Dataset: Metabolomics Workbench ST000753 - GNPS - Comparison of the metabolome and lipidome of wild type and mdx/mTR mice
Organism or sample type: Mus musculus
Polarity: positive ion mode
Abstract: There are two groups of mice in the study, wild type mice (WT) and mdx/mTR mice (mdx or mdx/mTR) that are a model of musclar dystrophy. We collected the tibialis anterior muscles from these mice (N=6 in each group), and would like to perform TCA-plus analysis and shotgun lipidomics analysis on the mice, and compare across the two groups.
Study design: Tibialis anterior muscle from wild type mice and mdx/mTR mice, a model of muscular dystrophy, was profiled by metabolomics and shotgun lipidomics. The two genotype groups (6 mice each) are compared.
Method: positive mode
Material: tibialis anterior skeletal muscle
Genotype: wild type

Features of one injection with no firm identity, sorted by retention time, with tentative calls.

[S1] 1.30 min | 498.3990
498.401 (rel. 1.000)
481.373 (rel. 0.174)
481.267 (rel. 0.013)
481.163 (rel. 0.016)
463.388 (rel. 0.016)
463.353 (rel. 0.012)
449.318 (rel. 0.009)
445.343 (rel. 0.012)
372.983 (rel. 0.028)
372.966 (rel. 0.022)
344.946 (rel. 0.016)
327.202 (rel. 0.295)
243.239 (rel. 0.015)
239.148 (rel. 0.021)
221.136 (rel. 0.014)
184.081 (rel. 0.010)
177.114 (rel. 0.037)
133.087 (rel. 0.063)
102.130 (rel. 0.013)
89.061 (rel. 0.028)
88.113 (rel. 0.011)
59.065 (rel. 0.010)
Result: Precursor loses NH3 to 481.373. Likely formula C25H52O8 ([M+NH4]+, ion C25H56NO8+). A better scan would help confirm this. Confidence 0.74.
Possible structures for C25H52O8 [M+NH4]+ (probability): CCCCCCCCCCCOCCOCCOCCOCCOCCOCCOCCO (43%); none of these (57%)

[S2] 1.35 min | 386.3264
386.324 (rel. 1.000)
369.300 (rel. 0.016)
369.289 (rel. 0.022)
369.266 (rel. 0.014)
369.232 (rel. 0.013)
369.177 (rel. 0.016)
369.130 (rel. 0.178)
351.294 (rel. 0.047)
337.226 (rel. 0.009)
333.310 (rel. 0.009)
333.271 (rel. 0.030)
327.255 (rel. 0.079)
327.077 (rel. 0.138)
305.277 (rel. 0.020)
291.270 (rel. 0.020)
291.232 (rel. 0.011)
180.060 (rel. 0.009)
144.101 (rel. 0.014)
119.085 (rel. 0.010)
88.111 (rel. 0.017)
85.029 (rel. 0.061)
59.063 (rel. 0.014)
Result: Assigned ions: 88.111 C5H14N+, 85.029 C4H5O2+. Ion formula C22H44NO4+; adduct and structure open.

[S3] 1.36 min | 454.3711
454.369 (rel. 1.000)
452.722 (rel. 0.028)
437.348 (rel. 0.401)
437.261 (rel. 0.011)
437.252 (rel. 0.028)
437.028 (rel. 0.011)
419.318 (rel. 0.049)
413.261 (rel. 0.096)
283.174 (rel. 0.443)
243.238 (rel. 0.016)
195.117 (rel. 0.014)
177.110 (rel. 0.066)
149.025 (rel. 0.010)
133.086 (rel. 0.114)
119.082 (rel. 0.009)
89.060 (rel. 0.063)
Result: By mass alone: 133.086 C6H13O3+, 89.060 C4H9O2+.

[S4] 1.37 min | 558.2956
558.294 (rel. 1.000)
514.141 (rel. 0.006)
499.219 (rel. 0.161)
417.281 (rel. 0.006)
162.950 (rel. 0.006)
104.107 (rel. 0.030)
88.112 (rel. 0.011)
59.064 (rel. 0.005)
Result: Tentatively the lipid LPC 18:2 (C26H50NO7P, [M+K]+). This ion alone may not settle the call. Confidence 0.53.

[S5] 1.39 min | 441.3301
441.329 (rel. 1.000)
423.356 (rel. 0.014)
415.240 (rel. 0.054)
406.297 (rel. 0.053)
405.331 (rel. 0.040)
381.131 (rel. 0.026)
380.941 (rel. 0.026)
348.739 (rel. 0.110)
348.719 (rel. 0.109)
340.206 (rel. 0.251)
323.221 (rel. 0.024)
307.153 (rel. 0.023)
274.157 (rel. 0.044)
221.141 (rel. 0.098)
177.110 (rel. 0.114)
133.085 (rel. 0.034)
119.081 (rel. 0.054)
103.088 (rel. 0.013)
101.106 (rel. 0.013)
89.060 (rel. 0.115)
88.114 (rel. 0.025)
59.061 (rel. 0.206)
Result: By mass alone: 119.081 C4H11N2O2+, 89.060 C4H9O2+.

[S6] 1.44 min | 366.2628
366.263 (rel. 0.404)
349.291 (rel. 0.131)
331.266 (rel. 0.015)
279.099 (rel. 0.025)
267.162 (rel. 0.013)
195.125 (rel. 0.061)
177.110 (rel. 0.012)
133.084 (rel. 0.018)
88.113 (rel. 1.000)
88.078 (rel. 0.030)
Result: Tentative composition C21H36NO4+. Confidence 0.85.
Possible structures for C21H35NO4 [M+H]+ (probability): CCCCCCCCCCCCNC(Cc1ccc(O)c(O)c1)C(=O)O (7%); none of these (93%)

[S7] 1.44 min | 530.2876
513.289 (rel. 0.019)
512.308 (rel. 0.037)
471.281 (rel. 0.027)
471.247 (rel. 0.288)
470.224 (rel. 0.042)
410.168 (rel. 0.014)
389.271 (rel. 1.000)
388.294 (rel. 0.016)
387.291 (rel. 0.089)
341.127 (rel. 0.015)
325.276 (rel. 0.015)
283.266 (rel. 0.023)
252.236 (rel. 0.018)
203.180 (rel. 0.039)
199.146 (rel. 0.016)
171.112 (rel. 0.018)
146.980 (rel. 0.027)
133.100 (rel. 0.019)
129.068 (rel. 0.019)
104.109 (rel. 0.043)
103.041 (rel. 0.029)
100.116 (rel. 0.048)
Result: Precursor loses C2H8NO4P to 389.271. Likely formula C26H44NO8P ([M+H]+, ion C26H45NO8P+). Confidence 0.81.

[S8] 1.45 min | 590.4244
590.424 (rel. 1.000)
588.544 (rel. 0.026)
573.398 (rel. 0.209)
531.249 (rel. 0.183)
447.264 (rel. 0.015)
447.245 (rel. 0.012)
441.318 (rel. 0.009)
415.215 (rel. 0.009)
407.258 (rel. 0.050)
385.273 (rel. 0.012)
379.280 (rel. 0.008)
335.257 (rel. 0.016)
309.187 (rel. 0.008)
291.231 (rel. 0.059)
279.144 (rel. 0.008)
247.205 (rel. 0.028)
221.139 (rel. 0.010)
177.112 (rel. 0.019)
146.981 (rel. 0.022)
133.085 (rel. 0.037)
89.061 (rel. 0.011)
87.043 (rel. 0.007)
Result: Precursor loses NH3 to 573.398. Tentatively CCCCCCCCCc1ccc(OCCOCCOCCOCCOCCOCCOCCOCCO)cc1 (C31H56O9, [M+NH4]+). A better scan would help confirm this. Confidence 0.56.
Possible structures for C31H56O9 [M+NH4]+ (probability): CCCCCCCCCc1ccc(OCCOCCOCCOCCOCCOCCOCCOCCO)cc1 (56%); CCCCC(CCCC)c1ccc(OCCOCCOCCOCCOCCOCCOCCOCCO)cc1 (3%); none of these (41%)

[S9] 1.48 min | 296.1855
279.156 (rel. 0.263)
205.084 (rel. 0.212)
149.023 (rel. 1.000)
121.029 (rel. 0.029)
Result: [M+NH4]+ of C16H22O4; probably Dibutyl phthalate, CCCCOC(=O)c1ccccc1C(=O)OCCCC or a near isomer. Class: Benzene and substituted derivatives. A better scan would help confirm this. Confidence 0.84.
Possible structures for C16H22O4 [M+NH4]+ (probability): Dibutyl phthalate, CCCCOC(=O)c1ccccc1C(=O)OCCCC (84%); Diisobutyl phthalate, CC(C)COC(=O)c1ccccc1C(=O)OCC(C)C (3%); none of these (13%)

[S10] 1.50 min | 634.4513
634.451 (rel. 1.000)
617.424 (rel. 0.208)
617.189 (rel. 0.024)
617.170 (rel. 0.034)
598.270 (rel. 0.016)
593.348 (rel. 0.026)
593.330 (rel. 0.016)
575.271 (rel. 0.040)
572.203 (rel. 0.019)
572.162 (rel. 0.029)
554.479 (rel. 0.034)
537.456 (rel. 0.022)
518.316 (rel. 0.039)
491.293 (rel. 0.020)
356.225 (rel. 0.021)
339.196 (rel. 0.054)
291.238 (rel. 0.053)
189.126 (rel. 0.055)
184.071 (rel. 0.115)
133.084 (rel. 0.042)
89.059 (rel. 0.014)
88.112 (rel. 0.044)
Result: Precursor loses NH3 to 617.424. By mass alone: 89.059 C4H9O2+, 88.112 C5H14N+.

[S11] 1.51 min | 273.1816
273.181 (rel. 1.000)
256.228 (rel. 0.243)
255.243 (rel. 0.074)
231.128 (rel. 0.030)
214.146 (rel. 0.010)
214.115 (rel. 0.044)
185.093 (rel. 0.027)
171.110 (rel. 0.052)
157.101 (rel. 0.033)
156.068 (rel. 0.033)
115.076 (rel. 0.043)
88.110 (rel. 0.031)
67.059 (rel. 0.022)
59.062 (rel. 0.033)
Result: By mass alone: 115.076 C6H11O2+.

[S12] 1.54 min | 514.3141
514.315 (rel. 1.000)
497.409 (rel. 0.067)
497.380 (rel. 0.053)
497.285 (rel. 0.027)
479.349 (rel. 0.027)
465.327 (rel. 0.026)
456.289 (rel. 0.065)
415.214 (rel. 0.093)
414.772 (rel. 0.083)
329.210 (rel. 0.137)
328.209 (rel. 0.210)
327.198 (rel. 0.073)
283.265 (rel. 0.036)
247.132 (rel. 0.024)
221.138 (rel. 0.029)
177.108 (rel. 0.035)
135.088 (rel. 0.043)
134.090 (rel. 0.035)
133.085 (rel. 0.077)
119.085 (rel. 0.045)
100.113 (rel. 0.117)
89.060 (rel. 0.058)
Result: By mass alone: 119.085 C9H11+, 89.060 C4H9O2+.

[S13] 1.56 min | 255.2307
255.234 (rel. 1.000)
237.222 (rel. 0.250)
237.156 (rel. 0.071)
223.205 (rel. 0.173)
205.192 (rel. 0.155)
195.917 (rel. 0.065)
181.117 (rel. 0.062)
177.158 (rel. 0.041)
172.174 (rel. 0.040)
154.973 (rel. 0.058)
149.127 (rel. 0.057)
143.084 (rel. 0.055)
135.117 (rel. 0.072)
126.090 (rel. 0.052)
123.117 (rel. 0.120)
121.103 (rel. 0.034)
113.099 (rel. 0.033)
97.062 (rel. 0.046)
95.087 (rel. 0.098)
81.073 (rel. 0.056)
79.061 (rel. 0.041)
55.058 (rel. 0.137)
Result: Precursor loses CH4O to 223.205. By mass alone: 123.117 C9H15+.

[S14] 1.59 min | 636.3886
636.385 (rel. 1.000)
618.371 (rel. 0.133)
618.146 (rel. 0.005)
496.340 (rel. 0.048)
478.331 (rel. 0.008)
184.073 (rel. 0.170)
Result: Peaks explained: 496.340 C24H51NO7P+, 478.331 C24H49NO6P+, 184.073 C5H15NO4P+. Tentative composition C31H59NO10P+.

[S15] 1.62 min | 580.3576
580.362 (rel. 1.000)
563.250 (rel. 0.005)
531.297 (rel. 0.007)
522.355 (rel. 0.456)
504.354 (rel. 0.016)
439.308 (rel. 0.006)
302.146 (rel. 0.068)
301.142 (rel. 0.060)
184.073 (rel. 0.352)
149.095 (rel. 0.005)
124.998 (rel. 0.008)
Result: Ranked ion formulas (unconfirmed): C28H55NO9P+ (score 0.12, explains 90%).

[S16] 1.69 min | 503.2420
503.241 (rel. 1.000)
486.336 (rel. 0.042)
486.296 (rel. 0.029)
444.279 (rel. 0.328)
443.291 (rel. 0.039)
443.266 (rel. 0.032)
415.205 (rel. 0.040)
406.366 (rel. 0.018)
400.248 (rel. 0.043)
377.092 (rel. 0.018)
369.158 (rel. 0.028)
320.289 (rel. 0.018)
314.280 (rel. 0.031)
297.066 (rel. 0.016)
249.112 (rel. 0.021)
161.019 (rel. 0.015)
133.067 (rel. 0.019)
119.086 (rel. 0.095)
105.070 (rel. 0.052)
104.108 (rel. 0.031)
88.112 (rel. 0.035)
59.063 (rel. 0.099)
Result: By mass alone: 119.086 C9H11+, 105.070 C8H9+, 88.112 C5H14N+.

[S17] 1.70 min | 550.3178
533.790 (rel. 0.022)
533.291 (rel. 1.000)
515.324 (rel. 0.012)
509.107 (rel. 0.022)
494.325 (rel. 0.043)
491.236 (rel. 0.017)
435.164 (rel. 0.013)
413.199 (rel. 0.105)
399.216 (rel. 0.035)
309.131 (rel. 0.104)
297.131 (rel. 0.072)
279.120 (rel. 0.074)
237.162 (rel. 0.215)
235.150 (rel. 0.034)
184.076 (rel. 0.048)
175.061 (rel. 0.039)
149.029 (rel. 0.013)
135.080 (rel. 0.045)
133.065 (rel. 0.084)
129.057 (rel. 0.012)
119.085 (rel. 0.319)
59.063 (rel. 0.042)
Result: Precursor loses NH3 to 533.291. By mass alone: 119.085 C9H11+. Ranked ion formulas (unconfirmed): C28H49NNaO6S+ (score 0.10, explains 87%).

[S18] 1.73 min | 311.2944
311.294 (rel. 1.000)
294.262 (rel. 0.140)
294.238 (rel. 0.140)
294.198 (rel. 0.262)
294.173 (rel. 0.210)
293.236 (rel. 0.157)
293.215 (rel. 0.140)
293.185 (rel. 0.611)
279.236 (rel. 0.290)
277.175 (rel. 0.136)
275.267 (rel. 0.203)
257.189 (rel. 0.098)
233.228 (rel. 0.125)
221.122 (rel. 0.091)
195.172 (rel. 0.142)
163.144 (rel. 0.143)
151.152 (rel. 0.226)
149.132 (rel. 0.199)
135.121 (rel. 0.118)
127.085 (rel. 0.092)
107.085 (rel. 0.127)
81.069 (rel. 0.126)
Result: Tentative composition C20H39O2+.

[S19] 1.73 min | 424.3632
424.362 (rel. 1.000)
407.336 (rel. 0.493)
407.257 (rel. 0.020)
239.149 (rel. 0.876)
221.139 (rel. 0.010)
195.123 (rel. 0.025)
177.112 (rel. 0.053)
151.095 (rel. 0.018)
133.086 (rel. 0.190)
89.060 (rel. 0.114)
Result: Precursor loses NH3 to 407.336. Fragments: 407.336 C22H47O6+, 239.149 C10H23O6+. [M+NH4]+ of C22H46O6; probably Laureth-5, CCCCCCCCCCCCOCCOCCOCCOCCOCCO or a near isomer. Class: Organooxygen compounds. Confidence 0.78.
Possible structures for C22H46O6 [M+NH4]+ (probability): Laureth-5, CCCCCCCCCCCCOCCOCCOCCOCCOCCO (78%); CCCCCCCCCCC(C)OCCOCCOCCOCCOCCO (4%); none of these (18%)

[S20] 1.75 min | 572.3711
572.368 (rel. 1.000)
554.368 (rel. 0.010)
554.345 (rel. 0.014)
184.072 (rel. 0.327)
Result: Probably LPC 22:4, C30H54NO7P, as [M+H]+. Confidence 0.82.

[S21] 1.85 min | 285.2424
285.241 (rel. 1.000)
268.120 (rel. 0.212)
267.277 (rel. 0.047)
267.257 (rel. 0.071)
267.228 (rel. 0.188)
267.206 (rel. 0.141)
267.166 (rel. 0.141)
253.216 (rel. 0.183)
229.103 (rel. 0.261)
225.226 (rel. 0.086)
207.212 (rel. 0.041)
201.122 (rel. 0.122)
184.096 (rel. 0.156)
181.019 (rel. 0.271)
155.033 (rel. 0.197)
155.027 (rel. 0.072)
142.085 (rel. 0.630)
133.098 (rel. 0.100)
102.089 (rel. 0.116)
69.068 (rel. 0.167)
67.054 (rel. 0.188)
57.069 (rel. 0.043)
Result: Precursor loses CH4O to 253.216. By mass alone: 67.054 C5H7+, 57.069 C4H9+.

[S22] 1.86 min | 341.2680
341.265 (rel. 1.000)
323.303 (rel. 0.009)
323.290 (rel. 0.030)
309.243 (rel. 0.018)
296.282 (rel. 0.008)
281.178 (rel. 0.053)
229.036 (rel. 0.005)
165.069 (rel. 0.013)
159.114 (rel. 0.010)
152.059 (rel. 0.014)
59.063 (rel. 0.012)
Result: Tentative composition C18H38NaO4+. This ion alone may not settle the call.
